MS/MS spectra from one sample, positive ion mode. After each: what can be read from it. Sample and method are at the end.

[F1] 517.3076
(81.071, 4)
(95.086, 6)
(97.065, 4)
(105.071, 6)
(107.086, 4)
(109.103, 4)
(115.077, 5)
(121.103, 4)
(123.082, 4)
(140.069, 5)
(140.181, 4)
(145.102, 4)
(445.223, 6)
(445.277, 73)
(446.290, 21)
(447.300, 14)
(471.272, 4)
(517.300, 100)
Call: By mass alone: 145.102 C11H13+, 107.086 C8H11+, 97.065 C6H9O+, 95.086 C7H11+. Formula: undetermined. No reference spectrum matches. It comes off at 4.1 min.

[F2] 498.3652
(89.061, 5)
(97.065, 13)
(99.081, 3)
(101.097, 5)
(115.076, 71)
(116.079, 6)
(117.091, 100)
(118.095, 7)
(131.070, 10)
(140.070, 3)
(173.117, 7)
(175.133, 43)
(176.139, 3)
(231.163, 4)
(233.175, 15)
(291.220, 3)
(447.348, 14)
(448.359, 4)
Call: Likely formula C24H48O9 ([M+NH4]+, ion C24H52NO9+). Confidence 0.76. It comes off at 4.0 min.
Peak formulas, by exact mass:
- 89.061 C4H9O2+
- 97.065 C6H9O+
- 115.076 C6H11O2+
- 117.091 C6H13O2+
- 131.070 C6H11O3+
- 173.117 C9H17O3+
- 175.133 C9H19O3+
- 233.175 C12H25O4+

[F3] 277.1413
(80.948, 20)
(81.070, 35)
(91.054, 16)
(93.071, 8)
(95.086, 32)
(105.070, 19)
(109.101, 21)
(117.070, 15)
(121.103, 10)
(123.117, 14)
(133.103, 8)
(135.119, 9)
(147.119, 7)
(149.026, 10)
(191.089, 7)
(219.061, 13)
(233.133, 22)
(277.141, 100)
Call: Likely formula C14H22O4 ([M+Na]+, ion C14H22NaO4+). This ion alone may not settle the call. Confidence 0.85. It comes off at 4.2 min.
Peak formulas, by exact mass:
- 81.070 C6H9+ loss of C8H13NaO4
- 91.054 C7H7+ loss of C7H15NaO4
- 95.086 C7H11+ loss of C7H11NaO4
- 105.070 C8H9+ loss of C6H13NaO4
- 109.101 C8H13+ loss of C6H9NaO4
- 117.070 C9H9+ loss of C5H13NaO4
- 123.117 C9H15+ loss of C5H7NaO4
- 277.141 C14H22NaO4+ precursor

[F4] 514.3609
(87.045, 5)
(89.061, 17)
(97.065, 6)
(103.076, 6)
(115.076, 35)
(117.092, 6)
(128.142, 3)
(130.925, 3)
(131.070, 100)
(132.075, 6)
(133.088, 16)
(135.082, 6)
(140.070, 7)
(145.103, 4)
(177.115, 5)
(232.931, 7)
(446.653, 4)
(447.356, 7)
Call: Tentative composition C24H52NO10+. Confidence 0.51. It comes off at 4.0 min.
Chance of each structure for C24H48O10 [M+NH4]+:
- CCCCCCOCCOCCOCCOCCOCCOCCOCCOCCC(=O)OC: 0.31
- C=COCCOCCOCCOCCOCCOCCOCCOCCOCCOCCCC: 0.10
- CCCCCCOCCOCCOCCOCCOCCOCCOCCOCCOC(C)=O: 0.03
- none of these: 0.56
Peak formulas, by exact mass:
- 87.045 C4H7O2+
- 89.061 C4H9O2+
- 97.065 C6H9O+
- 103.076 C5H11O2+
- 115.076 C6H11O2+
- 131.070 C6H11O3+

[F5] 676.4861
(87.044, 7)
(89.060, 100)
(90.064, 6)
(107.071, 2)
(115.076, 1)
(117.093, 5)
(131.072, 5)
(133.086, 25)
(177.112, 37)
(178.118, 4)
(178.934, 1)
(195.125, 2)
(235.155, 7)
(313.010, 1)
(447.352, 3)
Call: Tentatively CCCCCCCCOCCOCCOCCOCCOCCOCCOCCOCCOCCOCCOCCOCCO (C32H66O13, [M+NH4]+). Likely class: Organooxygen compounds. Confidence 0.69. It comes off at 4.0 min.
Chance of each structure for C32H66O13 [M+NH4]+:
- CCCCCCCCOCCOCCOCCOCCOCCOCCOCCOCCOCCOCCOCCOCCO: 0.69
- none of these: 0.31
Peak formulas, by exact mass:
- 87.044 C4H7O2+
- 89.060 C4H9O2+
- 133.086 C6H13O3+
- 177.112 C8H17O4+
- 235.155 C11H23O5+

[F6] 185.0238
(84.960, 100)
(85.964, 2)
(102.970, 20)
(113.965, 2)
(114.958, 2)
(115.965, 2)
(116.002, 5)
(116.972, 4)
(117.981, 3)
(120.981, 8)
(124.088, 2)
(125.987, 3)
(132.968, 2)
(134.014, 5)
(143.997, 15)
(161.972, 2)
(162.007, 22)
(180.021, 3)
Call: Probably not a sample metabolite as such: calcium adduct ion, CaC5H9N2O3+. Confidence 0.93. It comes off at 3.9 min.

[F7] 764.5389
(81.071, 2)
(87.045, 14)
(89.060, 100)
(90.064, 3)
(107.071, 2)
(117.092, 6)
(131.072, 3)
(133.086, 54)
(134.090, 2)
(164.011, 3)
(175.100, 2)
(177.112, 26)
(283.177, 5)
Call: Tentative composition C36H78NO15+. Confidence 0.65. It comes off at 4.0 min.
Chance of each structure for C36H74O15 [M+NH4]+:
- CCCCCCCCOCCOCCOCCOCCOCCOCCOCCOCCOCCOCCOCCOCCOCCOCCO: 0.43
- none of these: 0.57
Peak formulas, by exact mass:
- 89.060 C4H9O2+
- 133.086 C6H13O3+
- 177.112 C8H17O4+

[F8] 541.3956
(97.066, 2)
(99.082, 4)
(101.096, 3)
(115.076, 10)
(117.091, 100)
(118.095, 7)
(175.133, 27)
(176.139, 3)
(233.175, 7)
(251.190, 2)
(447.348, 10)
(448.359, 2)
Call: Tentatively PPG (9), CC(O)COC(C)COC(C)COC(C)COC(C)COC(C)COC(C)COC(C)COC(C)CO (C27H56O10, [M+H]+). Likely class: Organooxygen compounds. Confidence 0.67. It comes off at 4.2 min.
Chance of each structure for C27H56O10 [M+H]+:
- PPG (9), CC(O)COC(C)COC(C)COC(C)COC(C)COC(C)COC(C)COC(C)COC(C)CO: 0.67
- none of these: 0.33
Peak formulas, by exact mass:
- 115.076 C6H11O2+
- 117.091 C6H13O2+
- 175.133 C9H19O3+
- 233.175 C12H25O4+

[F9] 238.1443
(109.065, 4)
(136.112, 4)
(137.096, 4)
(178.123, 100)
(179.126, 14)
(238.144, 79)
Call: Likely formula C13H19NO3 ([M+H]+, ion C13H20NO3+). Confidence 0.77. It comes off at 4.0 min.
Peak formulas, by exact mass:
- 136.112 C9H14N+ loss of C4H6O3
- 178.123 C11H16NO+ loss of C2H4O2
- 238.144 C13H20NO3+ precursor

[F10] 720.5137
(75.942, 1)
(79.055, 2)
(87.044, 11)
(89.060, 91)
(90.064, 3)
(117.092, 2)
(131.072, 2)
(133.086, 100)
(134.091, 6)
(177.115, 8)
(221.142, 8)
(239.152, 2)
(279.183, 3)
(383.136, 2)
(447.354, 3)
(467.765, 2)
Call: By mass alone: 133.086 C6H13O3+, 89.060 C4H9O2+, 87.044 C4H7O2+. Formula: undetermined. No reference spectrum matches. It comes off at 4.0 min.

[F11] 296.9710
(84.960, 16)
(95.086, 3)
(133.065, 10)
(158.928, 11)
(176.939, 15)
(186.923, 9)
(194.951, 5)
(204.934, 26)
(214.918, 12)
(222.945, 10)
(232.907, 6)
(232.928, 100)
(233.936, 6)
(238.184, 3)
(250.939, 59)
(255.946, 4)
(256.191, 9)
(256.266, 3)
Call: Reads as inorganic or metal-containing ion. Confidence 0.80. It comes off at 4.1 min.

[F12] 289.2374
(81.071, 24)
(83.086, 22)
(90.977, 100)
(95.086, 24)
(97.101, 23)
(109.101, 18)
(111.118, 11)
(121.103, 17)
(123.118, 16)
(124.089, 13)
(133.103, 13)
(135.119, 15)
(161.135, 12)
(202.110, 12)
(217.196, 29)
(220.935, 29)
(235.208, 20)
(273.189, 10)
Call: Ion formula C16H33O4+; adduct and structure open. This scan alone may not settle the call. Much of the strong signal is not assigned to this ion. It comes off at 3.9 min.

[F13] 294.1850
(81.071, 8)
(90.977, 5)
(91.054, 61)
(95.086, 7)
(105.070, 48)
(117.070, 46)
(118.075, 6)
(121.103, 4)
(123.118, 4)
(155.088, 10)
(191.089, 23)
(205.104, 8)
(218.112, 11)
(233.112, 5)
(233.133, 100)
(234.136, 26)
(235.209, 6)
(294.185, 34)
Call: Tentative composition C20H24NO+. Confidence 0.72. It comes off at 3.9 min.
Peak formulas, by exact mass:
- 81.071 C6H9+
- 91.054 C7H7+
- 95.086 C7H11+ loss of C13H13NO
- 105.070 C8H9+ loss of C12H15NO
- 117.070 C9H9+ loss of C11H15NO
- 233.133 C18H17+ loss of C2H7NO
- 294.185 C20H24NO+ precursor

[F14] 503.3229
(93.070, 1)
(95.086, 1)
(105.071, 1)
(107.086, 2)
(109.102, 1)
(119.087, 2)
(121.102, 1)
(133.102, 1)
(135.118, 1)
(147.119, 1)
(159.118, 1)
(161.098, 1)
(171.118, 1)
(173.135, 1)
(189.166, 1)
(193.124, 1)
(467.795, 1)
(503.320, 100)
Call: By mass alone: 107.086 C8H11+, 95.086 C7H11+, 93.070 C7H9+. Formula: undetermined. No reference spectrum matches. It comes off at 4.0 min.

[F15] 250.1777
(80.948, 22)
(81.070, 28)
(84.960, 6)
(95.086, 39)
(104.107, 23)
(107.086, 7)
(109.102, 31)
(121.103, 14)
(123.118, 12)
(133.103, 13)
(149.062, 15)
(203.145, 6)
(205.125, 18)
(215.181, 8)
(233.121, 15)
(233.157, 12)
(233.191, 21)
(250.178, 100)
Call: Ion formula C13H25NNaO2+; adduct and structure open. This ion alone may not settle the call. It comes off at 4.0 min.

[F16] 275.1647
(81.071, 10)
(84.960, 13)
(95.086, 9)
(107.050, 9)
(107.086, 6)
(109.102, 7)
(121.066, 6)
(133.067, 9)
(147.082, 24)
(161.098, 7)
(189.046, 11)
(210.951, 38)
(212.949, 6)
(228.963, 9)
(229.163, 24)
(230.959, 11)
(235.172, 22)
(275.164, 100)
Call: Likely formula C17H22O3 ([M+H]+, ion C17H23O3+). It comes off at 4.0 min.

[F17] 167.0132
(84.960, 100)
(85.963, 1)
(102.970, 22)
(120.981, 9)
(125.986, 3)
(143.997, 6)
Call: Reads as inorganic or metal-containing ion. Confidence 0.80. It comes off at 3.9 min.

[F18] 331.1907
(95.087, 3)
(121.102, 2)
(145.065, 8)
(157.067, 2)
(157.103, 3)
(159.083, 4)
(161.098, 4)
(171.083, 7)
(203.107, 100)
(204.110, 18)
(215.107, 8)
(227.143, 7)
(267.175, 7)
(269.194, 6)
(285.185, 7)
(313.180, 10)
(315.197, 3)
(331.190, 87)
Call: Tentatively 15-Hydroxy-7-oxodehydroabietic acid, CC(C)(O)c1ccc2c(c1)C(=O)CC1C(C)(C(=O)O)CCCC21C (C20H26O4, [M+H]+). Likely class: Prenol lipids. Confidence 0.61. It comes off at 4.0 min.
Chance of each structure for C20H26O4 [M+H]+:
- 15-Hydroxy-7-oxodehydroabietic acid, CC(C)(O)c1ccc2c(c1)C(=O)CC1C(C)(C(=O)O)CCCC21C: 0.61
- none of these: 0.39
Peak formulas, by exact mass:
- 145.065 C10H9O+ loss of C10H18O3
- 203.107 C13H15O2+ loss of C7H12O2
- 215.107 C14H15O2+ loss of C6H12O2
- 227.143 C16H19O+ loss of C4H8O3
- 267.175 C19H23O+ loss of CH2O2 + H2O
- 285.185 C19H25O2+ loss of CH2O2
- 313.180 C20H25O3+ loss of H2O
- 331.190 C20H27O4+ precursor

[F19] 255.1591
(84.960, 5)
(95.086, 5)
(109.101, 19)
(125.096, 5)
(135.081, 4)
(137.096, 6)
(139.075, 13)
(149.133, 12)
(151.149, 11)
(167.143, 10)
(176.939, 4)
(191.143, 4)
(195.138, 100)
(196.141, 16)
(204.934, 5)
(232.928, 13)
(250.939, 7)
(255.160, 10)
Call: Likely formula C14H22O4 ([M+H]+, ion C14H23O4+). Confidence 0.88. It comes off at 4.2 min.
Peak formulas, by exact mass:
- 95.086 C7H11+ loss of C7H12O4
- 109.101 C8H13+ loss of C6H10O4
- 125.096 C8H13O+ loss of C6H10O3
- 135.081 C9H11O+ loss of C5H12O3
- 137.096 C9H13O+ loss of C5H10O3
- 139.075 C8H11O2+ loss of C6H12O2
- 149.133 C11H17+ loss of C3H6O4
- 151.149 C11H19+ loss of C3H4O4
- 167.143 C11H19O+ loss of C3H4O3
- 191.143 C13H19O+ loss of CH2O2 + H2O
- 195.138 C12H19O2+ loss of C2H4O2
- 255.160 C14H23O4+ precursor

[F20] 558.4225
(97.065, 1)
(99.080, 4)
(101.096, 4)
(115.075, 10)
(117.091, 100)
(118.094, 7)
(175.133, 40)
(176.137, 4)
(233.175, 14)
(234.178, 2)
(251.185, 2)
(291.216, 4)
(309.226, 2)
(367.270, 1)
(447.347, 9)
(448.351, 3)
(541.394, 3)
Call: Tentatively PPG (9), CC(O)COC(C)COC(C)COC(C)COC(C)COC(C)COC(C)COC(C)COC(C)CO (C27H56O10, [M+NH4]+). Likely class: Organooxygen compounds. Confidence 0.67. It comes off at 4.1 min.
Chance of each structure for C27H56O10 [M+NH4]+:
- PPG (9), CC(O)COC(C)COC(C)COC(C)COC(C)COC(C)COC(C)COC(C)COC(C)CO: 0.67
- none of these: 0.33
Peak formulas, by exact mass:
- 115.075 C6H11O2+
- 117.091 C6H13O2+
- 175.133 C9H19O3+
- 233.175 C12H25O4+

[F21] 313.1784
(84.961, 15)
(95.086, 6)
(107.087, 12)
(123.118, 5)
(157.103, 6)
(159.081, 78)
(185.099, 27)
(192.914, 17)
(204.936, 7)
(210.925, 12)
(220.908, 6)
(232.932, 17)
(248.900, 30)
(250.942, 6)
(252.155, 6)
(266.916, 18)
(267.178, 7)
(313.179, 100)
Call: Ion formula C18H26NaO3+; adduct and structure open. This ion alone may not settle the call. It comes off at 4.0 min.

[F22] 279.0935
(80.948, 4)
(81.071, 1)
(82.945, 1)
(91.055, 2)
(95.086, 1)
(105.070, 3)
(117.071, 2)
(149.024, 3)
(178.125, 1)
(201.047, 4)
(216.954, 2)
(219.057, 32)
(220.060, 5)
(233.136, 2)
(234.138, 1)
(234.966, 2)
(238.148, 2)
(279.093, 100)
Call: Tentative composition C18H16OP+. It comes off at 4.1 min.

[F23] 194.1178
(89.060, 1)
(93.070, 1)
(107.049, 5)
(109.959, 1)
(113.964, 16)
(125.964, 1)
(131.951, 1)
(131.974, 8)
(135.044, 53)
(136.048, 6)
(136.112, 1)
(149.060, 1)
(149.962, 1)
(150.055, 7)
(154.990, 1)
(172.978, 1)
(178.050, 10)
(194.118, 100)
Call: Likely formula C11H15NO2 ([M+H]+, ion C11H16NO2+). Confidence 0.73. It comes off at 3.9 min.
Peak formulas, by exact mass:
- 107.049 C7H7O+ loss of C4H9NO
- 135.044 C8H7O2+ loss of C3H9N
- 150.055 C8H8NO2+ loss of C3H8
- 194.118 C11H16NO2+ precursor

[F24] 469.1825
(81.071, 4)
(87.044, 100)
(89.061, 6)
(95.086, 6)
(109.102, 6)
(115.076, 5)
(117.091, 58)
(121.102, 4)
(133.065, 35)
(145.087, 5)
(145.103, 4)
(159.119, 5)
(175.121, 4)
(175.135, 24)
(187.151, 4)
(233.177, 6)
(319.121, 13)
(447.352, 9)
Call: Tentative composition C24H30NaO8+. This ion alone may not settle the call. Confidence 0.71. It comes off at 4.2 min.
Peak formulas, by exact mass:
- 81.071 C6H9+
- 87.044 C4H7O2+
- 89.061 C4H9O2+
- 95.086 C7H11+
- 109.102 C8H13+
- 115.076 C6H11O2+
- 117.091 C6H13O2+
- 133.065 C9H9O+

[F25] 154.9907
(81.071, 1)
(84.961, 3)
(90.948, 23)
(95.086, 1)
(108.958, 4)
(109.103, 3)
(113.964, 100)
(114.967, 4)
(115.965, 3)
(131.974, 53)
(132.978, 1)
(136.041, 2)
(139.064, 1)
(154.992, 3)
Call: Reads as inorganic or metal-containing ion. Confidence 0.80. It comes off at 4.1 min.

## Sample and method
Sample origin: Zea mays
Acquired on: Q-Exactive
Preparation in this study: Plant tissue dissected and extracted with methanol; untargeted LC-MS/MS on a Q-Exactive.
Treatment: untreated control
Material: corn plant tissue
Extract: methanol
Project: Corn-Bacillus Interaction V
